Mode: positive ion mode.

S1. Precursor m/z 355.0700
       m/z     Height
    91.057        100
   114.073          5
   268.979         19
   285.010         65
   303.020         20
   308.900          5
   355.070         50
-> Likely siloxane background ion. Confidence 0.95. RT 9.6 min.

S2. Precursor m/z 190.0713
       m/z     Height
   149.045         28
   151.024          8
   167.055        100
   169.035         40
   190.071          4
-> Likely siloxane background ion. Confidence 0.95. RT 10.5 min.

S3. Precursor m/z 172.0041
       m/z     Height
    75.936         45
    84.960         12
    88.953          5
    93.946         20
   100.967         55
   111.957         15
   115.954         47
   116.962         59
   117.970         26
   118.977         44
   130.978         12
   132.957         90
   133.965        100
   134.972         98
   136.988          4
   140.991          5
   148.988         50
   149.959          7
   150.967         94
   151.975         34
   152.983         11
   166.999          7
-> Likely inorganic or metal-containing ion. Confidence 0.80. RT 0.7 min.

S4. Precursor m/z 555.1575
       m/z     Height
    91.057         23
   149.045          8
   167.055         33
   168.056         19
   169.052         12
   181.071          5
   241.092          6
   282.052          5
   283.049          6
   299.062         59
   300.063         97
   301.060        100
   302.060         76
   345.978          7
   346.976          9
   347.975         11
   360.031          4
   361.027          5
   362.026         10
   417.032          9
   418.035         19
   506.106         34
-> Unassigned. RT 13.0 min.

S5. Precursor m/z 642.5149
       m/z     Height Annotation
    83.086          6   C6H11+
    85.101         17   C6H13+
    87.044          8  C4H7O2+
    89.060        100  C4H9O2+
    97.101          8   C7H13+
   117.092          5 C6H13O2+
   133.086         53 C6H13O3+
   177.112         24 C8H17O4+
   299.293          5
   415.255          5 C18H39O10+
   625.490          7 C33H69O10+ (NH3 lost)
-> [M+NH4]+ of C33H68O10; a weak lead is CCCCCCCCCCCCCCCOCCOCCOCCOCCOCCOCCOCCOCCOCCO or something close to it. Likely class: Organooxygen compounds. Confidence 0.50. RT 11.6 min.
Chance of each structure for C33H68O10 [M+NH4]+: CCCCCCCCCCCCCCCOCCOCCOCCOCCOCCOCCOCCOCCOCCO 0.50 | none of these 0.50

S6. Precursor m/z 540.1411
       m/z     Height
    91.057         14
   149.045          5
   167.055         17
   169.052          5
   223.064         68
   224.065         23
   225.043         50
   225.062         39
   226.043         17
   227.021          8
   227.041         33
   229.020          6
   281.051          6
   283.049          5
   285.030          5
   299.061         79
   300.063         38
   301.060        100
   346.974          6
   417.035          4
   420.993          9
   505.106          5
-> Likely siloxane background ion. Confidence 0.95. RT 11.8 min.

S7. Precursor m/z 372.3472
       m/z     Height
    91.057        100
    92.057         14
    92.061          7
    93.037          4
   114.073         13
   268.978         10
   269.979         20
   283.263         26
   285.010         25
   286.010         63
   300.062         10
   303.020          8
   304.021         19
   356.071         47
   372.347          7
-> Ion formula C22H46NO3+; adduct and structure open. A better scan would help confirm this. Some main peaks are unassigned, so the spectrum may be mixed. RT 10.9 min.

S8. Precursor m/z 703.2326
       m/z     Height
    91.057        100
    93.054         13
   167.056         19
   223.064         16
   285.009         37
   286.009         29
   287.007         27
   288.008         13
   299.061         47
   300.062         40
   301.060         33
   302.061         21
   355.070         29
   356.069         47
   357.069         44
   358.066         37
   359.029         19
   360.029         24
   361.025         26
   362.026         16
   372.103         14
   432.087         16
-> Unknown. RT 12.7 min.

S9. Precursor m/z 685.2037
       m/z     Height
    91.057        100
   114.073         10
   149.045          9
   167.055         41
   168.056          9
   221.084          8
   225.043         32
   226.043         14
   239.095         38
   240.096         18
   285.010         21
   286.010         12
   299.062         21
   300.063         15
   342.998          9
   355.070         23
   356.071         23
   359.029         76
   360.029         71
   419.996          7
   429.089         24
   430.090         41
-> Not annotated. RT 11.3 min.

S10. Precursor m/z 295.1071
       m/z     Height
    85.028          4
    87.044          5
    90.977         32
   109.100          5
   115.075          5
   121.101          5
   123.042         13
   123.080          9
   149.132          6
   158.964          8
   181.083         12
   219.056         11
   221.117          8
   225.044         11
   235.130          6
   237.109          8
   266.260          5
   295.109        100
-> Unknown. RT 9.9 min.

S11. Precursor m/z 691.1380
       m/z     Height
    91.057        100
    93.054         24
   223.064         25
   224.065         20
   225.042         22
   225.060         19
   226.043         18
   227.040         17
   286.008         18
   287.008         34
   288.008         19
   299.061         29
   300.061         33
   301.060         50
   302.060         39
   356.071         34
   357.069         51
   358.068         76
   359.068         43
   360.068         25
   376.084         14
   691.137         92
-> No confident match or formula. RT 11.1 min.

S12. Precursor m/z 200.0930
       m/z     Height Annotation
    90.977         42
   109.040         27
   116.143          4
   118.040         63 C6H4N3+ (C4H6N2 lost)
   132.056          8 C7H6N3+ (C3H4N2 lost)
   133.063          9
   136.051        100
   159.067         98 C8H7N4+ (C2H3N lost)
   160.074         42 C8H8N4+•
   173.082          7 C9H9N4+ (HCN lost)
   177.077         11
   200.093         56 precursor
-> Ion formula C10H10N5+; adduct and structure open. Confidence 0.93. RT 13.0 min.

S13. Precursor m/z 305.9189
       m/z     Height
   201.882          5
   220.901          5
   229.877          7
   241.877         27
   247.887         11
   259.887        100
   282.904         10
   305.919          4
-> Likely inorganic or metal-containing ion. Confidence 0.80. RT 0.6 min.

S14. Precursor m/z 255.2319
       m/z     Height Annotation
    81.070         29    C6H9+
    83.086         24   C6H11+
    85.065         15   C5H9O+
    93.070         14    C7H9+
    95.086         59   C7H11+
    97.101         28   C7H13+
   107.085         23   C8H11+
   109.101         69   C8H13+
   121.101         23   C9H13+
   123.081         16  C8H11O+
   123.117         22   C9H15+
   135.117         28  C10H15+
   137.096         20  C9H13O+
   139.075         15
   149.133         19
   151.149         15  C11H19+
   173.133         17
   195.138         96
   214.217         33
   219.211         20 C16H27+ (2 H2O lost)
   237.185         17
   255.232        100 precursor
-> Likely formula C16H30O2 ([M+H]+, ion C16H31O2+). Confidence 0.85. RT 10.7 min.

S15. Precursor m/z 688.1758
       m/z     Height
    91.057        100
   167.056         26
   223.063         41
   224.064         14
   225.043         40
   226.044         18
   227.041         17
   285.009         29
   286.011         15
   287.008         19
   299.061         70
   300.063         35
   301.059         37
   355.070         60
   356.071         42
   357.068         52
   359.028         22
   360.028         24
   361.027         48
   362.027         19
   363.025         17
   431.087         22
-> Likely siloxane background ion. Confidence 0.95. RT 11.3 min.

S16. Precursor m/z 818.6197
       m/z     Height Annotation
    83.086          5   C6H11+
    85.101         16   C6H13+
    87.044         12  C4H7O2+
    89.060        100  C4H9O2+
    97.101          8   C7H13+
   117.091          9 C6H13O2+
   133.086         52 C6H13O3+
   177.112         17 C8H17O4+
-> [M+NH4]+ of C41H84O14; a weak lead is CCCCCCCCCCCCCCCOCCOCCOCCOCCOCCOCCOCCOCCOCCOCCOCCOCCOCCO or something close to it. Confidence 0.50. RT 11.5 min.
Chance of each structure for C41H84O14 [M+NH4]+: CCCCCCCCCCCCCCCOCCOCCOCCOCCOCCOCCOCCOCCOCCOCCOCCOCCOCCO 0.50 | none of these 0.50

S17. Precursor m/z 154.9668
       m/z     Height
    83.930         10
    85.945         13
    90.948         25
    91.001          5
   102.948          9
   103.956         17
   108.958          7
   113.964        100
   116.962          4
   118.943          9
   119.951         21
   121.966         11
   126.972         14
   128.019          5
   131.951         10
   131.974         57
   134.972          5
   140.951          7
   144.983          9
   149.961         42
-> Likely inorganic or metal-containing ion. Confidence 0.80. RT 0.6 min.

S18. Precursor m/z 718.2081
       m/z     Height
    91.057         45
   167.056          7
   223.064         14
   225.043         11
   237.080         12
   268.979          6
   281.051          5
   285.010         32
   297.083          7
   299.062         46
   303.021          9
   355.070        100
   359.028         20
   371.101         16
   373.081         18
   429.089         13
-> Likely siloxane background ion. Confidence 0.95. RT 11.7 min.

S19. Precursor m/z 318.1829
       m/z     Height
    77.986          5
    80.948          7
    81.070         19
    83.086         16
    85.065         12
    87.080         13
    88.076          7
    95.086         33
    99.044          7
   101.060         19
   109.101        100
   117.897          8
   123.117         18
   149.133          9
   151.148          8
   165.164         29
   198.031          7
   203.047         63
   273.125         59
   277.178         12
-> Losses from the precursor: C2H7N to 273.125. RT 9.9 min.

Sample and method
Source given for the study: environmental samples
MS platform: Q Exactive
Study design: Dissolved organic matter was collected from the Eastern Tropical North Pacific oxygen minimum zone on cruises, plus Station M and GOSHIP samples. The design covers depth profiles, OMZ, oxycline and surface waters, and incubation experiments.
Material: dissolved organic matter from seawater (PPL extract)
Setting: oxycline
Extract: solid phase extraction (PPL), methanol
Method: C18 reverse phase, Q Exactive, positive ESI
Title: Lab ETNP 2017 and 2018
Tags: DOM, marine metabolomes
Repository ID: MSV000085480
